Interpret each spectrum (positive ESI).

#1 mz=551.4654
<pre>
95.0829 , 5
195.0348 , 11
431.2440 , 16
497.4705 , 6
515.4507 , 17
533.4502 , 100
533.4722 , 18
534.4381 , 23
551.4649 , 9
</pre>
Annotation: Best ion formula, uncertain: C34H63O5+. A better scan would help confirm this. Observed at 3.1 min.

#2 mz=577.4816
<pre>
173.1326 , 4 C13H17+
195.0359 , 13
319.2570 , 4
383.3563 , 4
391.3518 , 9
405.3705 , 4
431.3378 , 4
434.1569 , 6
435.1618 , 4
463.3733 , 3
517.3625 , 7
541.4468 , 9
541.4664 , 8
541.4904 , 4
559.4002 , 4
559.4742 , 83 C36H63O4+ (loss of H2O)
577.4822 , 100 C36H65O5+ precursor
</pre>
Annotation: Likely formula C36H64O5 ([M+H]+, ion C36H65O5+). Observed at 3.1 min.

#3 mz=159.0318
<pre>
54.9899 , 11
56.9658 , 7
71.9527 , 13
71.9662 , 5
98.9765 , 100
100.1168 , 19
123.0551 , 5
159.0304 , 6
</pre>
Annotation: Reads as inorganic or metal-containing ion. Observed at 3.1 min.

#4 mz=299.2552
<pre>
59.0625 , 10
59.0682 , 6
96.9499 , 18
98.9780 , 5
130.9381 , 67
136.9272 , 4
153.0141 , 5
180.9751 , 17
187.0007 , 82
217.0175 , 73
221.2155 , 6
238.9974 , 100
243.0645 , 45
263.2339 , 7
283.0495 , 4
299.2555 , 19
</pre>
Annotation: Best ion formula, uncertain: C18H35O3+. Some main peaks are unassigned, so the spectrum may be mixed. Observed at 3.1 min.

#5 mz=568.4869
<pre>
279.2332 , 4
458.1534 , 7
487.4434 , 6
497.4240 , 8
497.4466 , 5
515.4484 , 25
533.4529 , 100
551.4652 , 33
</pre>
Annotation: Losses from the precursor: NH3 to 551.4652, H2O + NH3 to 533.4529. Observed at 3.1 min.

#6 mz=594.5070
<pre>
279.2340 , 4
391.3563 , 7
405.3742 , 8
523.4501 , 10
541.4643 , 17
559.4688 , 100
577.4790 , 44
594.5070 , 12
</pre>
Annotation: Best ion formula, uncertain: C36H68NO5+. Another ion of the same compound would help confirm this. Observed at 3.1 min.

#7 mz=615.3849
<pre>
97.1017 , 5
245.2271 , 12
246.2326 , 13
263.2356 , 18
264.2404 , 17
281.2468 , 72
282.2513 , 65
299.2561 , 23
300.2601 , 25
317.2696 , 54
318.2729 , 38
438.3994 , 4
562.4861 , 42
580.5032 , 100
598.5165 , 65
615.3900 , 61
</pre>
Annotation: Ion formula C34H56NaO8+; adduct and structure open. Another ion of the same compound would help confirm this. Observed at 3.1 min.

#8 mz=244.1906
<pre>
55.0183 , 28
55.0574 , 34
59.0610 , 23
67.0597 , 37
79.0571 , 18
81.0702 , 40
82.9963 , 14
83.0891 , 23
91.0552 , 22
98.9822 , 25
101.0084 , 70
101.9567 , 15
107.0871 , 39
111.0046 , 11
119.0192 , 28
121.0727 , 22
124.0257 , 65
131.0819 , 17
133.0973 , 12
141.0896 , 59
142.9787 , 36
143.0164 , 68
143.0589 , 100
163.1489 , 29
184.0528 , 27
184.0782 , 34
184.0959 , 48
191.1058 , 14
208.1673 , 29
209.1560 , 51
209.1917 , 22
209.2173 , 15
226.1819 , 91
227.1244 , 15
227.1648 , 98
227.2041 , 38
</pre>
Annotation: Ion formula C13H26NO3+; adduct and structure open. Observed at 3.1 min.

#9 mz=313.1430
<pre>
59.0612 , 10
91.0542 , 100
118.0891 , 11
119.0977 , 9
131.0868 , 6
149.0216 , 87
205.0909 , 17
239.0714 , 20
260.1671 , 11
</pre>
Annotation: Ion formula C19H21O4+; adduct and structure open. A better scan would help confirm this. Observed at 3.1 min.

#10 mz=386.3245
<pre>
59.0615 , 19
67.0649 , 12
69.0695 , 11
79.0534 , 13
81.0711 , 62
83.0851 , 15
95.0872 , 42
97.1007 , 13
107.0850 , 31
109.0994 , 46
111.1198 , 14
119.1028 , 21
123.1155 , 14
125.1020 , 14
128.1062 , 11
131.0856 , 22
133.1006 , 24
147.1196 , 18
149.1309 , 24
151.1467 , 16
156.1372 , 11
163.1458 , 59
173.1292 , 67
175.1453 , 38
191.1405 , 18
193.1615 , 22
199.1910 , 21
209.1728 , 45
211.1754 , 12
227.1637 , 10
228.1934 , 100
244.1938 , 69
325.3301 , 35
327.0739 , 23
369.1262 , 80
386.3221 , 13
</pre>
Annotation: Best ion formula, uncertain: C22H44NO4+. A better scan would help confirm this. Some main peaks are unassigned, so the spectrum may be mixed. Observed at 3.1 min.

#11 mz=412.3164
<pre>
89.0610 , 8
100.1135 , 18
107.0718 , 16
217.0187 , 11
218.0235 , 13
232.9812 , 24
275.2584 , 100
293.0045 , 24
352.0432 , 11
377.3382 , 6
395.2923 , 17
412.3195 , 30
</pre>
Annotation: Losses from the precursor: NH3 to 395.2923. Formula candidates: C22H42N3O4+, score 0.58. If right, neutral C22H41N3O4, [M+H]+. Assuming C22H42N3O4+: assigned ions: 395.2923 C22H39N2O4+, 275.2584 C16H35O3+. Observed at 3.2 min.

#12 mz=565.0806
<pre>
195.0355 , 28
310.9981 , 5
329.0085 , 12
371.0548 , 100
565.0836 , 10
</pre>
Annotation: Formula candidates: C27H22N2O8PS+, score 0.09. Observed at 3.2 min.

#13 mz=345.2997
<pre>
57.0740 , 9
71.0870 , 9
81.0676 , 6
95.0889 , 5
195.0333 , 4
253.2547 , 33 C17H33O+ (loss of C3H8O3)
262.9840 , 7
271.2628 , 13 C17H35O2+ (loss of C3H6O2)
327.2892 , 100 C20H39O3+ (loss of H2O)
328.0796 , 30
345.3030 , 23 C20H41O4+ precursor
</pre>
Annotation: Likely the lipid MG 17:0 (C20H40O4, [M+H]+). A better scan would help confirm this. Observed at 3.2 min.

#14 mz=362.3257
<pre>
57.0723 , 4
253.2518 , 25 C17H33O+ (loss of C3H11NO3)
271.2622 , 5 C17H35O2+ (loss of C3H9NO2)
327.2888 , 100 C20H39O3+ (loss of H2O + NH3)
345.2997 , 55 C20H41O4+ (loss of NH3)
362.3276 , 7 C20H44NO4+ precursor
</pre>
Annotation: Likely the lipid MG 17:0 (C20H40O4, [M+NH4]+). Observed at 3.2 min.

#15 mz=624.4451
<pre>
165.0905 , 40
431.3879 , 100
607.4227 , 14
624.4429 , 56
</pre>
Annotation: Losses from the precursor: NH3 to 607.4227. Formula candidates: C35H62NO8+, score 0.67. If right, neutral C35H61NO8, [M+H]+. Assuming C35H62NO8+: fragments: 607.4227 C35H59O8+, 431.3879 C29H51O2+, 165.0905 C10H13O2+. Observed at 3.2 min.

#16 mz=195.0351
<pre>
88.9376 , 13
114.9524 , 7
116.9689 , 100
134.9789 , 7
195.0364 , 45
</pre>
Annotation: Reads as inorganic or metal-containing ion. Observed at 3.3 min.

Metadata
Source: Homo sapiens
Clinical group: healthy control
Method: positive mode QTOF
Material: fasted plasma
Project: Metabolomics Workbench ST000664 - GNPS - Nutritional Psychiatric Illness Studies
